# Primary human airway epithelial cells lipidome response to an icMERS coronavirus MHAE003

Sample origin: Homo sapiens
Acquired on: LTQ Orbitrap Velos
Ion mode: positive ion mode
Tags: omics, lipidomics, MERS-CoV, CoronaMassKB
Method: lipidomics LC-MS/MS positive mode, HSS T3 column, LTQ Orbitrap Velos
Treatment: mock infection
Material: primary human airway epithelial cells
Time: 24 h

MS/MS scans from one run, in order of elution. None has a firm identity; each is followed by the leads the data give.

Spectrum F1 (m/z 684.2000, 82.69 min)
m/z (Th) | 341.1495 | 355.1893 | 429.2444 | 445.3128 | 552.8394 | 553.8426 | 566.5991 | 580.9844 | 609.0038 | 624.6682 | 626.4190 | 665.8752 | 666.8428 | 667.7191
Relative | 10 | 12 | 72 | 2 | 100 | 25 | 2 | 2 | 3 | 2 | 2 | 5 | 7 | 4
Reads as siloxane background ion. This scan alone may not settle the call.

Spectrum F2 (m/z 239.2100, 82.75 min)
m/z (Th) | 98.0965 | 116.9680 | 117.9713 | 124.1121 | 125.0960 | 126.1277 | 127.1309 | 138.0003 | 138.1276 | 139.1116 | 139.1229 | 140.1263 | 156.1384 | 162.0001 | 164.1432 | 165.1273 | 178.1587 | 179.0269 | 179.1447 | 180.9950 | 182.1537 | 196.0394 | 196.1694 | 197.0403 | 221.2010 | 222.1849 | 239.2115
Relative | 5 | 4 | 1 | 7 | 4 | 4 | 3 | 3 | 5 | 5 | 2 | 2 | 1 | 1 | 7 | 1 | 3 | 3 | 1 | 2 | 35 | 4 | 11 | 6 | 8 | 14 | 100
Ion C14H27N2O+, likely [M+H]+ of C14H26N2O; structure open.
Fragment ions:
98.0965: C6H12N+
124.1121: C8H14N+
125.0960: C8H13O+
126.1277: C8H16N+
138.1276: C9H16N+
139.1116: C9H15O+
139.1229: C8H15N2+
164.1432: C11H18N+
178.1587: C12H20N+
182.1537: C11H20NO+
196.1694: C12H22NO+
221.2010: C14H25N2+
222.1849: C14H24NO+
239.2115: C14H27N2O+ (precursor)

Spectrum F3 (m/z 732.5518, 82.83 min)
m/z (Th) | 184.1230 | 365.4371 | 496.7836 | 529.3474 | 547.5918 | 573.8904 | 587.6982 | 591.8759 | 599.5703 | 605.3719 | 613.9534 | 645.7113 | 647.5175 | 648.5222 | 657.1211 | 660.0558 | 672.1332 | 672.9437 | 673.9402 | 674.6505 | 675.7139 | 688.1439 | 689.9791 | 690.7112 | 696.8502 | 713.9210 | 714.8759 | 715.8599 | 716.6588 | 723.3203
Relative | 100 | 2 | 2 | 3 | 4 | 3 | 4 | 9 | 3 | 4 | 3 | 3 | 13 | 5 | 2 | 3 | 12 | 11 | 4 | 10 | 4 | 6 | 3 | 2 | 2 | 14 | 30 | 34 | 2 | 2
Best ion formula, uncertain: C40H79NO8P+.

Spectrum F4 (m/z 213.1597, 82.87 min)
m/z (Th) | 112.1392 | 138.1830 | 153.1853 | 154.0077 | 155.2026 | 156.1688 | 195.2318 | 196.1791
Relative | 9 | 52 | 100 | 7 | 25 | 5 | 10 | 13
Best ion formula, uncertain: C11H21N2O2+. Some main peaks are unassigned, so the spectrum may be mixed.

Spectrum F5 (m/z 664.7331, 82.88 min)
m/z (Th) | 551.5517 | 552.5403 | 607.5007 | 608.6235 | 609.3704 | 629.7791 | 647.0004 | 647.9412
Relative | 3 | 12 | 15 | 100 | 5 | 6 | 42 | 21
Reads as inorganic or metal-containing ion. This scan alone may not settle the call.

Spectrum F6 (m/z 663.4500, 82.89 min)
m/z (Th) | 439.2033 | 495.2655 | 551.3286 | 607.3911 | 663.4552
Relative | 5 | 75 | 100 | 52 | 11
Likely Tris(2,4-di-tert-butylphenyl)phosphate, CC(C)(C)c1ccc(OP(=O)(Oc2ccc(C(C)(C)C)cc2C(C)(C)C)Oc2ccc(C(C)(C)C)cc2C(C)(C)C)c(C(C)(C)C)c1 (C42H63O4P, [M+H]+). Likely class: Organic phosphoric acids and derivatives.
Ranked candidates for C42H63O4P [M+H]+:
80% Tris(2,4-di-tert-butylphenyl)phosphate, CC(C)(C)c1ccc(OP(=O)(Oc2ccc(C(C)(C)C)cc2C(C)(C)C)Oc2ccc(C(C)(C)C)cc2C(C)(C)C)c(C(C)(C)C)c1
4% tris(3,5-ditert-butylphenyl) phosphate, CC(C)(C)c1cc(OP(=O)(Oc2cc(C(C)(C)C)cc(C(C)(C)C)c2)Oc2cc(C(C)(C)C)cc(C(C)(C)C)c2)cc(C(C)(C)C)c1
16% none of these
Fragment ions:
439.2033: C26H32O4P+
495.2655: C30H40O4P+
551.3286: C34H48O4P+
607.3911: C38H56O4P+
663.4552: C42H64O4P+ (precursor)

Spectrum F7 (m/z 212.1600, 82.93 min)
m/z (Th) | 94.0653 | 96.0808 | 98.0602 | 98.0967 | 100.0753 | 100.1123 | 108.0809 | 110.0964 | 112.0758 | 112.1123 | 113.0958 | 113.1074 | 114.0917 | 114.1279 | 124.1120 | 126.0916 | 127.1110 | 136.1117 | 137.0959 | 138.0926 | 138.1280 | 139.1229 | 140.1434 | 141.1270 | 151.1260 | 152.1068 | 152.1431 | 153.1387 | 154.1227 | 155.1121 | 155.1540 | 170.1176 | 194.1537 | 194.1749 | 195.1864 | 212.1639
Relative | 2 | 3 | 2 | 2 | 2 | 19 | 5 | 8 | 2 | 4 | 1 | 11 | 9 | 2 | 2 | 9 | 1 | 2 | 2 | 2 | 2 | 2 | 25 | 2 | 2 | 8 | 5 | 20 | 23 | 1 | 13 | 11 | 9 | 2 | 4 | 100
No confident formula. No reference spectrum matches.

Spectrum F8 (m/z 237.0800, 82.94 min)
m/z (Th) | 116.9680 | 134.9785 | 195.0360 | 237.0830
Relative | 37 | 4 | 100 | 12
Likely calcium adduct ion: CaC8H21O3S+.
